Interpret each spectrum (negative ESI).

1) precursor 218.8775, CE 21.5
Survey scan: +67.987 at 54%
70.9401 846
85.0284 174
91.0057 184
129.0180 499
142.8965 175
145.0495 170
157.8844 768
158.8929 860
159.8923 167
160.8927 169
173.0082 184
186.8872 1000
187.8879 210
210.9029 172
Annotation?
Reads as inorganic or metal-containing ion. tR 28.2 min.

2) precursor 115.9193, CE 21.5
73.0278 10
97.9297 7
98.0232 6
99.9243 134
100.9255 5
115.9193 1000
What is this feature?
Reads as inorganic or metal-containing ion. This scan alone may not settle the call. tR 28.1 min.

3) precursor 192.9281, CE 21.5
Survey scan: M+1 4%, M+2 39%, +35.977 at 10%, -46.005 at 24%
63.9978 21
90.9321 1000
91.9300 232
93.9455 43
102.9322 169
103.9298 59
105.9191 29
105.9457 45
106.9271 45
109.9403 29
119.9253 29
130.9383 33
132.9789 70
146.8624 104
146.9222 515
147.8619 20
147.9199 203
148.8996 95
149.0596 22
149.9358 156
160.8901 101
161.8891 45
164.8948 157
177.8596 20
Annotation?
Reads as inorganic or metal-containing ion. tR 28.2 min.

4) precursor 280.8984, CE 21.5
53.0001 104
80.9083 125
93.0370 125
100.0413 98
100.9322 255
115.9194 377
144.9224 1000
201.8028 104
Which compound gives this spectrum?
Reads as inorganic or metal-containing ion. tR 28.2 min.

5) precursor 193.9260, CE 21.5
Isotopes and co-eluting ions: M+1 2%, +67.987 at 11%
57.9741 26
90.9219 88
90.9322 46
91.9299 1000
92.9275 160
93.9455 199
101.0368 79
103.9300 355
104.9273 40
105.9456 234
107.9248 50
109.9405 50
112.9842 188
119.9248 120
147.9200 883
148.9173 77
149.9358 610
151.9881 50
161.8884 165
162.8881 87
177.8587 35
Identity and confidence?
Reads as inorganic or metal-containing ion. tR 28.1 min.

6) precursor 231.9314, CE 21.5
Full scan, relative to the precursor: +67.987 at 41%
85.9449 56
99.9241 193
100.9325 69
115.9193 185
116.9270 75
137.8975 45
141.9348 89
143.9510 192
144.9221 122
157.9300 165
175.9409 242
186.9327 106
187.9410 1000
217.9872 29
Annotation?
Reads as inorganic or metal-containing ion. tR 28.1 min.

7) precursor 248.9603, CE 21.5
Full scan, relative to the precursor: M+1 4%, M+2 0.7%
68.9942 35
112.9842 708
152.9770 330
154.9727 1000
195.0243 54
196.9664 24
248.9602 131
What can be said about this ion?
Reads as inorganic or metal-containing ion. tR 28.2 min.

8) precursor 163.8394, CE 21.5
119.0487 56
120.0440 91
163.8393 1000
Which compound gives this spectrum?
Reads as inorganic or metal-containing ion. This scan alone may not settle the call. tR 28.2 min.

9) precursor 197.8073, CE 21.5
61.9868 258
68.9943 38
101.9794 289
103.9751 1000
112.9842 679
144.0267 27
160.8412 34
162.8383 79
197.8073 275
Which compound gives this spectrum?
Reads as inorganic or metal-containing ion. The spectrum may be mixed. tR 28.1 min.

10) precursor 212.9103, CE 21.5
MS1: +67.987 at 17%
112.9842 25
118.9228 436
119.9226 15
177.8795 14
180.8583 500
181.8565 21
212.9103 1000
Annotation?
Reads as inorganic or metal-containing ion. tR 28.1 min.

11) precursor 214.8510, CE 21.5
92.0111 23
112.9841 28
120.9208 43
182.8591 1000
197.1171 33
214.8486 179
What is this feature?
Reads as inorganic or metal-containing ion. This scan alone may not settle the call. The spectrum may be mixed. tR 28.1 min.

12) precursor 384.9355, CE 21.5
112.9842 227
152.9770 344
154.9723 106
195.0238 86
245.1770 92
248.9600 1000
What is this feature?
Reads as inorganic or metal-containing ion. The spectrum may be mixed. tR 28.1 min.

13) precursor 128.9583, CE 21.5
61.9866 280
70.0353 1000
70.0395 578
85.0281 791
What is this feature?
Reads as inorganic or metal-containing ion. This scan alone may not settle the call. The spectrum may be mixed. tR 28.1 min.

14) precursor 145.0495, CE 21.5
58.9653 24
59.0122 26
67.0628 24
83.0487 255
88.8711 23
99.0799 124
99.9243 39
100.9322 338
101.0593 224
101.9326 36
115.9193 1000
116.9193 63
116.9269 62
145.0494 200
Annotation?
Reads as inorganic or metal-containing ion. This scan alone may not settle the call. The spectrum may be mixed. tR 28.2 min.

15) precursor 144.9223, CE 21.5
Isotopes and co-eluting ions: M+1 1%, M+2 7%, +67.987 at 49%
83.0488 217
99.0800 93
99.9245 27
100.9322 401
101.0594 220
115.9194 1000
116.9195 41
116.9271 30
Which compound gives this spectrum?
Reads as inorganic or metal-containing ion. tR 28.1 min.

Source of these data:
Organism or sample type: Solanum lycopersicum
MS platform: Thermo Q Exactive Plus Orbitrap
Sample metadata: treatment: hypoxia (48 h waterlogging); method: C30 reversed phase, negative mode; strain: Moneymaker; material: roots; extract: isopropanol/chloroform/methanol lipid extraction; chromatography: Reversed phase; Thermo Accucore C30 (150 x 2.1mm,2.6um)
Project: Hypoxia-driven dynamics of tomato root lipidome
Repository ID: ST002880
